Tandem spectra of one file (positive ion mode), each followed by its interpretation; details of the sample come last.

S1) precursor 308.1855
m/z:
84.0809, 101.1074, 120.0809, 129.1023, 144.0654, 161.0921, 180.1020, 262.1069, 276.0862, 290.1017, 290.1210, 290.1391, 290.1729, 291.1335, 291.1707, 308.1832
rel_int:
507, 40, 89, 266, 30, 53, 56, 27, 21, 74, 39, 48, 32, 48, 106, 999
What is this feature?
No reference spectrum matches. Formula: undetermined. Small ions: 144.0654 C6H10NO3+, 129.1023 C6H13N2O+, 120.0809 C8H10N+, 101.1074 C5H13N2+, 84.0809 C5H10N+. Commonly read as 120.0809 (phenylalanine immonium), 84.0809 (lysine or pipecolate immonium), though other structures fit. It comes off at 461 s.

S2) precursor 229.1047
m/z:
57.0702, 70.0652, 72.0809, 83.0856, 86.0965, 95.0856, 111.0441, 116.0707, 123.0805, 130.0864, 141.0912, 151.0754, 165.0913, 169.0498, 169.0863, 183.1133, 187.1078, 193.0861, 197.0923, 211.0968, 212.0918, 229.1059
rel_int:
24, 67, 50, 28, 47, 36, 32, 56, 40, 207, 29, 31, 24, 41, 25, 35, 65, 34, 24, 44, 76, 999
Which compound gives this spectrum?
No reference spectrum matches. Formula: undetermined. Small ions: 169.0498 C8H9O4+, 86.0965 C5H12N+, 83.0856 C6H11+, 72.0809 C4H10N+, 70.0652 C4H8N+, 57.0702 C4H9+. Commonly read as 86.0965 (leucine or isoleucine immonium), 70.0652 (proline immonium), though other structures fit. It comes off at 462 s.

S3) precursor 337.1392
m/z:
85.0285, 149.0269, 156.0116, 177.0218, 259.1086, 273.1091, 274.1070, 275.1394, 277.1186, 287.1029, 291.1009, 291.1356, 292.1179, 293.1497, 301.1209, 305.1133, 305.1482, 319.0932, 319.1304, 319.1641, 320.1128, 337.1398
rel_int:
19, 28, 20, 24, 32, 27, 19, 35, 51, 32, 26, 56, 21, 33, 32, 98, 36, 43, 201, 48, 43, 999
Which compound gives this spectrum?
Tentative composition C16H21N2O6+. It comes off at 462 s.

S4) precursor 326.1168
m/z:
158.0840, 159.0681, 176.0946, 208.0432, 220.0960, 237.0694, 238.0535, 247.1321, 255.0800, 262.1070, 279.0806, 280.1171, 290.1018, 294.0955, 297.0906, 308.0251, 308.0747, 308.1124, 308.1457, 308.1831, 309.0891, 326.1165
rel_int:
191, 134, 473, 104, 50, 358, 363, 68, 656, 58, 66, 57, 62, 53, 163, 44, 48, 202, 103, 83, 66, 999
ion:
C10H10N2+•, C10H9NO+•, C10H12N2O+•, C10H10NO2S+ (C4H10N2O2 lost), -, C11H13N2O2S+ (C3H7NO2 lost), C11H12NO3S+ (C3H8N2O lost), C13H17N3O2+•, C11H15N2O3S+ (C3H5NO lost), C14H16NO4+ (H4N2S lost), C13H15N2O3S+ (CH5NO lost), -, -, -, C13H17N2O4S+ (CH3N lost), -, -, -, -, -, -, C14H20N3O4S+ precursor
Which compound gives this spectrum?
Likely formula C14H19N3O4S ([M+H]+, ion C14H20N3O4S+). It comes off at 463 s.

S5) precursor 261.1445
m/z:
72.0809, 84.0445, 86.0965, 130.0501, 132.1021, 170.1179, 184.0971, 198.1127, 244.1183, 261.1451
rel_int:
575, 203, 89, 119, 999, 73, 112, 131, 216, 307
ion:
C4H10N+ (C7H11NO5 lost), C4H6NO+ (C7H15NO4 lost), C5H12N+ (C6H9NO5 lost), C5H8NO3+ (C6H13NO2 lost), C6H14NO2+ (C5H7NO3 lost), C9H16NO2+ (C2H5NO3 lost), C9H14NO3+ (C2H7NO2 lost), C10H16NO3+ (CH5NO2 lost), C11H18NO5+ (NH3 lost), C11H21N2O5+ precursor
What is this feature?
[M+H]+ of C11H20N2O5; a weak lead is gamma-Glutamylleucine, CC(C)CC(NC(=O)CCC(N)C(=O)O)C(=O)O or something close to it. Class: Carboxylic acids and derivatives. It comes off at 463 s.

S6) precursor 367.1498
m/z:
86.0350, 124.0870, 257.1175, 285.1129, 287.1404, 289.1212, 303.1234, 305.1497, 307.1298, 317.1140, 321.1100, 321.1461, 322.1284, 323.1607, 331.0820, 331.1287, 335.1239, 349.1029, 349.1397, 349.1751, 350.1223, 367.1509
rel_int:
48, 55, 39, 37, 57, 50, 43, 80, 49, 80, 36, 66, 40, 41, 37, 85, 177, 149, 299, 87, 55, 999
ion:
-, -, C16H17O3+ (CH6N2O4 lost), -, -, -, -, C16H21N2O4+ (CH2O3 lost), C15H19N2O5+ (C2H4O2 lost), C16H17N2O5+ (CH6O2 lost), -, -, C16H20NO6+ (CH3NO lost), C16H23N2O5+ (CO2 lost), -, C17H19N2O5+ (2 H2O lost), C16H19N2O6+ (CH4O lost), -, C17H21N2O6+ (H2O lost), -, -, C17H23N2O7+ precursor
Best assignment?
Tentative composition C17H23N2O7+. It comes off at 466 s.

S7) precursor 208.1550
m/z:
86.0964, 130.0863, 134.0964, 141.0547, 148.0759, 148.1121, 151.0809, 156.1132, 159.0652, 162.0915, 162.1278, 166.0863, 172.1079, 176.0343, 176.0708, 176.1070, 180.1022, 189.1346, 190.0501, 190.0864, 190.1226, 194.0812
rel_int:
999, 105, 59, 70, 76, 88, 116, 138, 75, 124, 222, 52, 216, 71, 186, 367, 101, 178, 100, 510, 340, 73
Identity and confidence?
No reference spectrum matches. Formula: undetermined. Small ions: 86.0964 C5H12N+. Commonly read as 86.0964 (leucine or isoleucine immonium), though other structures fit. It comes off at 467 s.

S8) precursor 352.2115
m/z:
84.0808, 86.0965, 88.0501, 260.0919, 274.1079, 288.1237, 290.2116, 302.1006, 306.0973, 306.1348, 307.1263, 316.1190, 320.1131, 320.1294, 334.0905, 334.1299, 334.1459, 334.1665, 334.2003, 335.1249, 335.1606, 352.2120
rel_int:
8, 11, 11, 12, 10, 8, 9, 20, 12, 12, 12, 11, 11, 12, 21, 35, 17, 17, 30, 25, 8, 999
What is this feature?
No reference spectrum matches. Formula: undetermined. Mass differences fit H2O to 334.2003. Small ions: 86.0965 C5H12N+, 84.0808 C5H10N+. Commonly read as 86.0965 (leucine or isoleucine immonium), 84.0808 (lysine or pipecolate immonium), though other structures fit. It comes off at 467 s.

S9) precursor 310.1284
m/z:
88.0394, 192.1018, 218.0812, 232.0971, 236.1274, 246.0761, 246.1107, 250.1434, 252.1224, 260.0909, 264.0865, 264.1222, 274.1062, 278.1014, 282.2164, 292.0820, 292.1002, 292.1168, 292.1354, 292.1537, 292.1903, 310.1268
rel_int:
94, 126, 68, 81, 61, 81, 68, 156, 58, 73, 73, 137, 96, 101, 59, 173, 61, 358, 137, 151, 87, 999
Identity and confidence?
Likely formula C15H19NO6 ([M+H]+, ion C15H20NO6+). It comes off at 469 s.

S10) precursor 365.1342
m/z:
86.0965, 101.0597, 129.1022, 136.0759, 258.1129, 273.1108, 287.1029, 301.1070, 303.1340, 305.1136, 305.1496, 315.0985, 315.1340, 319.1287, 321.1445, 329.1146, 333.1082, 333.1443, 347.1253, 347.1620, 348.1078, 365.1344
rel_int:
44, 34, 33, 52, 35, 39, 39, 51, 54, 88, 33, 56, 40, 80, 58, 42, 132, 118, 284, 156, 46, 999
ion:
C5H12N+, C5H9O2+, C6H13N2O+, C8H10NO+, C15H16NO3+ (C2H5NO4 lost), -, C15H15N2O4+ (C2H6O3 lost), -, C16H19N2O4+ (CH2O3 lost), C15H17N2O5+ (C2H4O2 lost), -, C16H15N2O5+ (CH6O2 lost), -, C16H19N2O5+ (CH2O2 lost), C16H21N2O5+ (CO2 lost), -, C16H17N2O6+ (CH4O lost), -, -, -, C17H18NO7+ (NH3 lost), C17H21N2O7+ precursor
What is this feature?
Tentative composition C17H21N2O7+. It comes off at 469 s.

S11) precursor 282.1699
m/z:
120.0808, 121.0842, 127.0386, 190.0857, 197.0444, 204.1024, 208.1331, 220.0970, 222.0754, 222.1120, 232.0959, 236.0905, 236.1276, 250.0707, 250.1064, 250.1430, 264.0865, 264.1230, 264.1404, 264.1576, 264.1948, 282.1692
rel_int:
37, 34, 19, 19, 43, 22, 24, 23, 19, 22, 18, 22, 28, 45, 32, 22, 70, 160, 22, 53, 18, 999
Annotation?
Tentative composition C15H24NO4+. It comes off at 469 s.

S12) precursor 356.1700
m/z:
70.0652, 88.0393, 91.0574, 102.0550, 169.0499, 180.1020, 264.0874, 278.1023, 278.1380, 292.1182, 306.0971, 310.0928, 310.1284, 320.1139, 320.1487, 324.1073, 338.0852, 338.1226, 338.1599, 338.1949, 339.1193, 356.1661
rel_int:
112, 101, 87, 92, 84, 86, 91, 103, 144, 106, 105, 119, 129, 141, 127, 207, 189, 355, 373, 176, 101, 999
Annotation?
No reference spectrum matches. Formula: undetermined. Mass differences fit H2O to 338.1599, 2 H2O to 320.1487, C2H6O to 310.1284. Small ions: 169.0499 C8H9O4+, 102.0550 C4H8NO2+, 88.0393 C3H6NO2+, 70.0652 C4H8N+. Commonly read as 70.0652 (proline immonium), though other structures fit. It comes off at 470 s.

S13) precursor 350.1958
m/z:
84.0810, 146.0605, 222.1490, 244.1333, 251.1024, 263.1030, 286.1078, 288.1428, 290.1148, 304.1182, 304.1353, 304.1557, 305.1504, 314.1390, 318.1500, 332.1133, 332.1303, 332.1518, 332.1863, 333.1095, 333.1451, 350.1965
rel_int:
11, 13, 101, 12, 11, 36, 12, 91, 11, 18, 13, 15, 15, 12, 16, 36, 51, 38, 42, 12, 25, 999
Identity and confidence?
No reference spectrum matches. Formula: undetermined. Mass differences fit H2O to 332.1863. Small ions: 84.0810 C5H10N+. It comes off at 470 s.

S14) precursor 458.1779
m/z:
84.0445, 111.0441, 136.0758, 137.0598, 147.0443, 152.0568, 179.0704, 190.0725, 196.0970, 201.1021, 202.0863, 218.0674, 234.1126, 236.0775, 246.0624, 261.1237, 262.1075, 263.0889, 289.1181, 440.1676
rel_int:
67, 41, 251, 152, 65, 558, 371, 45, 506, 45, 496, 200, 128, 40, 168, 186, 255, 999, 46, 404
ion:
C4H6NO+, C6H7O2+, C8H10NO+, C8H9O2+, C9H7O2+, C5H6N5O+, C10H11O3+, C8H8N5O+, C10H14NO3+, C12H13N2O+, C12H12NO2+, C9H8N5O2+, C13H16NO3+, C9H10N5O3+, C10H8N5O3+, C14H17N2O3+ (C6H7N5O3 lost), C14H16NO4+ (C6H8N6O2 lost), C10H11N6O3+ (C10H13NO3 lost), C15H17N2O4+ (C5H7N5O2 lost), C20H22N7O5+ (H2O lost)
What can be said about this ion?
Likely formula C20H23N7O6 ([M+H]+, ion C20H24N7O6+). Class: Carboxylic acids and derivatives. It comes off at 471 s.

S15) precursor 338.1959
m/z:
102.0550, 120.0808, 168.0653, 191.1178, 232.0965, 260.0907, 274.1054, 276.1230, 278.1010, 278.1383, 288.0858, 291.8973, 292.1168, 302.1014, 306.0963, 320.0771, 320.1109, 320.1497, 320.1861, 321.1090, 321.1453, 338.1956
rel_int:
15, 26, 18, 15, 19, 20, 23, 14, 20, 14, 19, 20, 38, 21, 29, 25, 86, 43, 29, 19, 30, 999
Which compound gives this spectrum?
Composition C18H28NO5+; not identified further. Another ion of the same compound would help confirm this. It comes off at 471 s.

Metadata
Listed for the study as a whole: Synechococcus, environmental samples
Mass spectrometer: Q Exactive HF
Preparation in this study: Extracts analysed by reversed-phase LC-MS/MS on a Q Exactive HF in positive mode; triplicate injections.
Method: positive mode LC-MS/MS, Q Exactive HF
Data set: DOM Interlab-LCMS 2021 - Lab24
MassIVE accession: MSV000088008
